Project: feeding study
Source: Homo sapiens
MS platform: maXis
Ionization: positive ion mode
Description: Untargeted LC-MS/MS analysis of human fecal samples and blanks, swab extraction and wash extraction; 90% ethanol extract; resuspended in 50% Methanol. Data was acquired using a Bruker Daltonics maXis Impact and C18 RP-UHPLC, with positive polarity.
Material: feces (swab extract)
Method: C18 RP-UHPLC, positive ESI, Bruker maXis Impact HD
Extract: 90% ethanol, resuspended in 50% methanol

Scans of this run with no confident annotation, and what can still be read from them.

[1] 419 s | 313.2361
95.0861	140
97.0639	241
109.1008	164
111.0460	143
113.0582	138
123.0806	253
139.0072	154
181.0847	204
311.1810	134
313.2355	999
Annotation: Tentative composition C18H33O4+.

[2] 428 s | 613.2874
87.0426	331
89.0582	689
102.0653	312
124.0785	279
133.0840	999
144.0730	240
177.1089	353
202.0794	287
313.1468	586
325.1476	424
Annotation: Low-mass fragments fit 102.0653 C3H8N3O+. No formula scored well. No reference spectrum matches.

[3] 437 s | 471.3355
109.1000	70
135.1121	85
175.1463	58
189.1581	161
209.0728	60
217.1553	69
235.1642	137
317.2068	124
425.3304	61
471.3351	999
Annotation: Neutral losses: CH2O2 to 425.3304. Low-mass fragments fit 135.1121 C5H15N2O2+. No formula scored well. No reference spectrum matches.

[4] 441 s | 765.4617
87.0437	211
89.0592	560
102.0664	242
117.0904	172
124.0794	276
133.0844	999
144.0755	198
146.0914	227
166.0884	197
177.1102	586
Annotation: Low-mass fragments fit 146.0914 C5H12N3O2+, 144.0755 C5H10N3O2+, 89.0592 C4H9O2+, 87.0437 C4H7O2+. No formula scored well. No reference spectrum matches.

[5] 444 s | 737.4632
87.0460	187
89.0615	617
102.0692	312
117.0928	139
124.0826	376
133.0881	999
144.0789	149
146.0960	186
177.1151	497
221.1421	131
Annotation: Low-mass fragments fit 146.0960 C10H12N+. No formula scored well. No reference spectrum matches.

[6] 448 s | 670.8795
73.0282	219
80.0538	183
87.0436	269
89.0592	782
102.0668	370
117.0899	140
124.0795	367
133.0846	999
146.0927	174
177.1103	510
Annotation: Low-mass fragments fit 89.0592 C4H9O2+, 87.0436 C4H7O2+, 73.0282 C3H5O2+. No formula scored well. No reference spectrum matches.

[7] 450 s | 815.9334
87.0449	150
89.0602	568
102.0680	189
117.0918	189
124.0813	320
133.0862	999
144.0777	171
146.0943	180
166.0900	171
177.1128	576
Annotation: Low-mass fragments fit 117.0918 C6H13O2+, 89.0602 C4H9O2+, 87.0449 C4H7O2+. No formula scored well. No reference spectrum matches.

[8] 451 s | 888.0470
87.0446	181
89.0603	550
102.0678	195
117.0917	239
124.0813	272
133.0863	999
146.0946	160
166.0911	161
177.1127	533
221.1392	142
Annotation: Low-mass fragments fit 117.0917 C6H13O2+, 89.0603 C4H9O2+, 87.0446 C4H7O2+. No formula scored well. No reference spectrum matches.
